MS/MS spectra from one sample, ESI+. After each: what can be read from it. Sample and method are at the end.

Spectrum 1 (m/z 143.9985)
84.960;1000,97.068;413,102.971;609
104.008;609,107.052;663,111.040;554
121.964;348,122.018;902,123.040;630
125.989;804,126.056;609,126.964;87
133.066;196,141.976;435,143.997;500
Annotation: Likely inorganic or metal-containing ion. A better scan would help confirm this. Eluted at 3.9 min.

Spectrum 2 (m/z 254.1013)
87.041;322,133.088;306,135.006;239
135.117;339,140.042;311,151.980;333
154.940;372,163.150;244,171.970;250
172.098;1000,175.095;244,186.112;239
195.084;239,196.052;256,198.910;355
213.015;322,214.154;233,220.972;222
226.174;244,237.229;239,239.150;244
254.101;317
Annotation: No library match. Formula: undetermined. Eluted at 4.1 min.

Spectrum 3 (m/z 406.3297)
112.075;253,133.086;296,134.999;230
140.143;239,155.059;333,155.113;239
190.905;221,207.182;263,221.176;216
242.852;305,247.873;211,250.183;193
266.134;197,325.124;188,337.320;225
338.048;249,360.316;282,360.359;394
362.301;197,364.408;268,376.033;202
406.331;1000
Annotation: Tentative composition C25H44NO3+. A better scan would help confirm this. Much of the strong signal is not assigned to this ion. Eluted at 9.1 min.

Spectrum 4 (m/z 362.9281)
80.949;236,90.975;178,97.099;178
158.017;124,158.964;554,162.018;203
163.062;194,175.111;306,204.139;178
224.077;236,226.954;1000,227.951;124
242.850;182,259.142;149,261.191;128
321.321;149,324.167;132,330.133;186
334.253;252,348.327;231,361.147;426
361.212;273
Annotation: Likely inorganic or metal-containing ion. A better scan would help confirm this. Eluted at 9.8 min.

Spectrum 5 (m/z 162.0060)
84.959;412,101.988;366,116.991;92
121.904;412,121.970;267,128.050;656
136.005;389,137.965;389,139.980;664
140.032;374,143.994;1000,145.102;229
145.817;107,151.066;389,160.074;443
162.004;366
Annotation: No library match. Formula: undetermined. Mass differences fit H2O to 143.994. Eluted at 3.7 min.

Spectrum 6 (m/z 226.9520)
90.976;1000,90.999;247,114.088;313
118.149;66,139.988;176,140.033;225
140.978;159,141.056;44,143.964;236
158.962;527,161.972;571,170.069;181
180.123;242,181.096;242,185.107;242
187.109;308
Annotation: Likely inorganic or metal-containing ion. A better scan would help confirm this. Eluted at 9.1 min.

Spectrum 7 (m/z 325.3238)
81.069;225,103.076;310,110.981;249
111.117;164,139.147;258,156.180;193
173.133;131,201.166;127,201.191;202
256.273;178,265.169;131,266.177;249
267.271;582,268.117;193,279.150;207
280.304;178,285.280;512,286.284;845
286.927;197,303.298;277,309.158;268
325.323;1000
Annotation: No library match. Formula: undetermined. Mass differences fit CH3NO to 280.304. By mass alone: 111.117 C8H15+. Eluted at 7.7 min.

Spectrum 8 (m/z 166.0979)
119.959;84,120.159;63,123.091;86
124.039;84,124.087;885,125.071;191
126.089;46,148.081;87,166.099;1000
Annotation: C8H12N3O+; most likely C8H11N3O as [M+H]+. No structure assigned. Eluted at 8.7 min.
Chance of each structure for C8H11N3O [M+H]+: CC(=O)Nc1cc(C)cc(N)n1 (in silico) (0.07); CC(=O)Nc1ccc(C)c(N)n1 (in silico) (0.04); CC(=O)Nc1nc(N)ccc1C (in silico) (0.03); other (0.86)

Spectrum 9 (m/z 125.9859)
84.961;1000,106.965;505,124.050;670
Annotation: Likely inorganic or metal-containing ion. A better scan would help confirm this. Eluted at 1.6 min.

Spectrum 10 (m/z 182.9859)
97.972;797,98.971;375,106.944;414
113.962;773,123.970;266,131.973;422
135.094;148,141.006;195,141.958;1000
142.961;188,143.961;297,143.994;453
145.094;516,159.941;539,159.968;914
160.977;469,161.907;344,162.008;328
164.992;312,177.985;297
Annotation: Likely inorganic or metal-containing ion. A better scan would help confirm this. Eluted at 2.4 min.

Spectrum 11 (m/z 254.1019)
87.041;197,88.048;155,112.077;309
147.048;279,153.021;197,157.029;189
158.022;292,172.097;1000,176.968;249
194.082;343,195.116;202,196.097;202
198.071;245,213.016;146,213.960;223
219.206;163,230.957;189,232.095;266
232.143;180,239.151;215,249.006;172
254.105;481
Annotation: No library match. Ranked ion formulas (unconfirmed): C12H16NO5+, score 0.11. Eluted at 4.5 min.

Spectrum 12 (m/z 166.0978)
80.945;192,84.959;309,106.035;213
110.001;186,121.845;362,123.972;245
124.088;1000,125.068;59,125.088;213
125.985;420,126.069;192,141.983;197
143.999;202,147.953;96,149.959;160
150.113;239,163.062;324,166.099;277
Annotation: The ion is C8H12N3O+. A better scan would help confirm this. Much of the strong signal is not assigned to this ion. Eluted at 5.8 min.

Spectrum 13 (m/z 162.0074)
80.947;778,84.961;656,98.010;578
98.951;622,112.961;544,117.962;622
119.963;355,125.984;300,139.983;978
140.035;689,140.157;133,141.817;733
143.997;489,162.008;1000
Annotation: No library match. Formula: undetermined. Mass differences fit H2O to 143.997. Eluted at 4.2 min.

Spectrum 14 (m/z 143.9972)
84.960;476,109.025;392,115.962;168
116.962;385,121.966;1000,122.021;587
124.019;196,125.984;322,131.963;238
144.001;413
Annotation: Likely inorganic or metal-containing ion. A better scan would help confirm this. Eluted at 5.1 min.

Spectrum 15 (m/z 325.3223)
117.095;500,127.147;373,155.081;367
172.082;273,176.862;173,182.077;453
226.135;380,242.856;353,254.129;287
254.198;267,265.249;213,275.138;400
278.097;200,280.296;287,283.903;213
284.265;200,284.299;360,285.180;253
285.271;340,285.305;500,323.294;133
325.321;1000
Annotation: Tentative composition C20H41N2O+. The call may need more than this one scan. Much of the strong signal is not assigned to this ion. Eluted at 8.1 min.

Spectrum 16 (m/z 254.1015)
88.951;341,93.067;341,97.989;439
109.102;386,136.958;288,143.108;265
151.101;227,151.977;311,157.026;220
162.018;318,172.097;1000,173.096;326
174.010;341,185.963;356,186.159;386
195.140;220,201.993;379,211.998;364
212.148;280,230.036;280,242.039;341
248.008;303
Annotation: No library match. Formula: undetermined. By mass alone: 143.108 C8H15O2+, 109.102 C8H13+. Eluted at 4.8 min.

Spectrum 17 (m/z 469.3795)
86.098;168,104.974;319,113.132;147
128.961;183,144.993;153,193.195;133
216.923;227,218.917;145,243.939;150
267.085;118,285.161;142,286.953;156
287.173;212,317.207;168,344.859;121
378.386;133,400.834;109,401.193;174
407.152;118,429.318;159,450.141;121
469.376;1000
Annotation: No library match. Formula: undetermined. By mass alone: 113.132 C8H17+, 86.098 C5H12N+. Possible markers: 86.098 (leucine or isoleucine immonium). Eluted at 9.8 min.

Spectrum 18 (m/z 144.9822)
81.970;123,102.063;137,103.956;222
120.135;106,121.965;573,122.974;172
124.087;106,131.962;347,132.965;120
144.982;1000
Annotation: Likely inorganic or metal-containing ion. Eluted at 8.6 min.

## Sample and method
Instrument: maXis
Method: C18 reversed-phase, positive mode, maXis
Run type: blank
Dataset: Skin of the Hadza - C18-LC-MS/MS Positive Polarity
Keywords: food, honey, plants, environment
